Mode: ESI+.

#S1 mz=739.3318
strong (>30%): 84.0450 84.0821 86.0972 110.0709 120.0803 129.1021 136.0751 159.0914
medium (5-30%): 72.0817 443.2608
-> Low-mass fragments fit 159.0914 C10H11N2+, 136.0751 C8H10NO+, 129.1021 C6H13N2O+, 120.0803 C8H10N+, 110.0709 C5H8N3+. Often a marker: 159.0914 (tryptophan immonium), 136.0751 (tyrosine immonium), 120.0803 (phenylalanine immonium); isomers are possible. Retention 4.7 min.

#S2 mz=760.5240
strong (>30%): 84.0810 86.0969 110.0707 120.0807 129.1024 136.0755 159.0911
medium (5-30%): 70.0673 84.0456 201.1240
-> Low-mass fragments fit 159.0911 C10H11N2+, 136.0755 C8H10NO+, 129.1024 C6H13N2O+, 120.0807 C8H10N+, 110.0707 C5H8N3+, 84.0810 C5H10N+. Often a marker: 159.0911 (tryptophan immonium), 136.0755 (tyrosine immonium), 120.0807 (phenylalanine immonium); isomers are possible. Retention 4.8 min.

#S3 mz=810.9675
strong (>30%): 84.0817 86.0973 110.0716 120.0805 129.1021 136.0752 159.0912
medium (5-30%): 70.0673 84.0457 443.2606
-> Low-mass fragments fit 159.0912 C10H11N2+, 136.0752 C8H10NO+, 129.1021 C6H13N2O+, 120.0805 C8H10N+, 110.0716 C5H8N3+. Often a marker: 159.0912 (tryptophan immonium), 136.0752 (tyrosine immonium), 120.0805 (phenylalanine immonium); isomers are possible. Retention 4.8 min.

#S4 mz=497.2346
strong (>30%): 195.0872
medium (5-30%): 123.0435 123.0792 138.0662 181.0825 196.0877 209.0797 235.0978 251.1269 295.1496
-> Low-mass fragments fit 138.0662 C6H8N3O+. Retention 6.7 min.

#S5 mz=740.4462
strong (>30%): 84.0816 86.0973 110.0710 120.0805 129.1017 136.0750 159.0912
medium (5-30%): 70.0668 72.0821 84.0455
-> Low-mass fragments fit 159.0912 C10H11N2+, 129.1017 C6H13N2O+, 120.0805 C8H10N+, 110.0710 C5H8N3+. Often a marker: 159.0912 (tryptophan immonium), 120.0805 (phenylalanine immonium), 110.0710 (histidine immonium); isomers are possible. Retention 4.7 min.

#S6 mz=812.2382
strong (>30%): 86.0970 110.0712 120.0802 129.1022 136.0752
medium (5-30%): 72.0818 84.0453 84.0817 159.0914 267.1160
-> Low-mass fragments fit 159.0914 C10H11N2+, 136.0752 C8H10NO+, 129.1022 C6H13N2O+, 120.0802 C8H10N+, 110.0712 C5H8N3+. Often a marker: 159.0914 (tryptophan immonium), 136.0752 (tyrosine immonium), 120.0802 (phenylalanine immonium); isomers are possible. Retention 4.8 min.

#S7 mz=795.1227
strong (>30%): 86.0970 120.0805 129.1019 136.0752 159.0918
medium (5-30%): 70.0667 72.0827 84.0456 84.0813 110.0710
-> Low-mass fragments fit 159.0918 C10H11N2+, 136.0752 C8H10NO+, 129.1019 C6H13N2O+, 120.0805 C8H10N+, 110.0710 C5H8N3+. Often a marker: 159.0918 (tryptophan immonium), 136.0752 (tyrosine immonium), 120.0805 (phenylalanine immonium); isomers are possible. Retention 4.8 min.

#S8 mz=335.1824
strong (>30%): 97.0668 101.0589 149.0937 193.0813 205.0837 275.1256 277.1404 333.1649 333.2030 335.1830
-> Unknown. Retention 9.7 min.

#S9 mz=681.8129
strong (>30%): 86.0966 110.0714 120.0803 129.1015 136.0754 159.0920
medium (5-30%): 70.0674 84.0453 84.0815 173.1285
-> Low-mass fragments fit 173.1285 C8H17N2O2+, 136.0754 C8H10NO+, 120.0803 C8H10N+, 110.0714 C5H8N3+, 86.0966 C5H12N+. Often a marker: 136.0754 (tyrosine immonium), 120.0803 (phenylalanine immonium), 110.0714 (histidine immonium); isomers are possible. Retention 4.7 min.

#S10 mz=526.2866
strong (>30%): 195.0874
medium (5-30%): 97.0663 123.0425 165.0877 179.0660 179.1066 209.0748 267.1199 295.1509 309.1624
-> No annotation. Retention 5.8 min.

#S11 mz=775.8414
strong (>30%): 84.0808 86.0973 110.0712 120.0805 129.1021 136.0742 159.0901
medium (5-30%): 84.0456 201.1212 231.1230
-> Low-mass fragments fit 129.1021 C6H13N2O+, 120.0805 C8H10N+, 110.0712 C5H8N3+, 84.0808 C5H10N+. Often a marker: 120.0805 (phenylalanine immonium), 110.0712 (histidine immonium), 84.0808 (lysine or pipecolate immonium); isomers are possible. Retention 5.1 min.

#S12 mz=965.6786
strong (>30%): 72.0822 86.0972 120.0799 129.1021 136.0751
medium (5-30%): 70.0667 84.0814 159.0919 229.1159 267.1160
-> Low-mass fragments fit 136.0751 C8H10NO+, 129.1021 C6H13N2O+. Often a marker: 136.0751 (tyrosine immonium); isomers are possible. Retention 4.8 min.

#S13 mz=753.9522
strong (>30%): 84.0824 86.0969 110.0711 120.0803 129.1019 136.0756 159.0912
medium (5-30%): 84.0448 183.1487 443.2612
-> Low-mass fragments fit 159.0912 C10H11N2+, 136.0756 C8H10NO+, 129.1019 C6H13N2O+, 120.0803 C8H10N+, 110.0711 C5H8N3+. Often a marker: 159.0912 (tryptophan immonium), 136.0756 (tyrosine immonium), 120.0803 (phenylalanine immonium); isomers are possible. Retention 4.7 min.

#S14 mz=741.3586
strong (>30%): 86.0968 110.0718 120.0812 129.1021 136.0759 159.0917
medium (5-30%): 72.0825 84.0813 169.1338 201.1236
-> Low-mass fragments fit 169.1338 C9H17N2O+, 159.0917 C10H11N2+, 136.0759 C8H10NO+, 129.1021 C6H13N2O+. Often a marker: 159.0917 (tryptophan immonium), 136.0759 (tyrosine immonium); isomers are possible. Retention 5.0 min.

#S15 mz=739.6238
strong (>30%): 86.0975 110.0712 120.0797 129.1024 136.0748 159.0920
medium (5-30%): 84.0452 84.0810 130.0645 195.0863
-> Low-mass fragments fit 130.0645 C9H8N+, 129.1024 C6H13N2O+, 110.0712 C5H8N3+, 84.0810 C5H10N+. Often a marker: 130.0645 (indole methylene), 110.0712 (histidine immonium), 84.0810 (lysine or pipecolate immonium); isomers are possible. Retention 5.1 min.

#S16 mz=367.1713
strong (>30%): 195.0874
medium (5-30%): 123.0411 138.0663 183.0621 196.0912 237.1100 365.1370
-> Low-mass fragments fit 138.0663 C6H8N3O+. Formula candidates: C15H23N6O5+ (92% of fragment height). Retention 4.5 min.

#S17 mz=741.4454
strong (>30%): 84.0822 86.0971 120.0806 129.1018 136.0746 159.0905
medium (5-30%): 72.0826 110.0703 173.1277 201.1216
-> Low-mass fragments fit 129.1018 C6H13N2O+, 120.0806 C8H10N+. Often a marker: 120.0806 (phenylalanine immonium); isomers are possible. Retention 5.0 min.

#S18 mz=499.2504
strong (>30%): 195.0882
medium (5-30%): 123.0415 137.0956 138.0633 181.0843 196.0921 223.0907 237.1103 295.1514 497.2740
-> Low-mass fragments fit 137.0956 C9H13O+. Retention 6.5 min.

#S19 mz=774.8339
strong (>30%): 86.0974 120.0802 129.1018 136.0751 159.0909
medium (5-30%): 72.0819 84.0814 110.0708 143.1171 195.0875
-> Low-mass fragments fit 136.0751 C8H10NO+, 129.1018 C6H13N2O+, 120.0802 C8H10N+, 110.0708 C5H8N3+. Often a marker: 136.0751 (tyrosine immonium), 120.0802 (phenylalanine immonium), 110.0708 (histidine immonium); isomers are possible. Retention 5.0 min.

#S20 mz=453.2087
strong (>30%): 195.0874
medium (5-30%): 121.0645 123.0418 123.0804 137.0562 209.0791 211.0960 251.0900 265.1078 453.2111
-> Low-mass fragments fit 123.0804 C8H11O+. Retention 7.6 min.

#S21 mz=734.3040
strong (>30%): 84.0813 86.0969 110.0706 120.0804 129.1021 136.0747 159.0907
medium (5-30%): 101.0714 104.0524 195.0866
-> Low-mass fragments fit 129.1021 C6H13N2O+, 120.0804 C8H10N+, 110.0706 C5H8N3+. Often a marker: 120.0804 (phenylalanine immonium), 110.0706 (histidine immonium); isomers are possible. Retention 5.0 min.

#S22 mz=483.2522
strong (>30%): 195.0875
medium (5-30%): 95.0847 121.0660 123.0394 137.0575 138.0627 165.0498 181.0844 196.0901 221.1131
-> Unassigned. Retention 5.9 min.

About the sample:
MS platform: maXis
Sample: run type: blank
Project: Rat Pelvic Floor Muscles Test Dataset Upload 2
Repository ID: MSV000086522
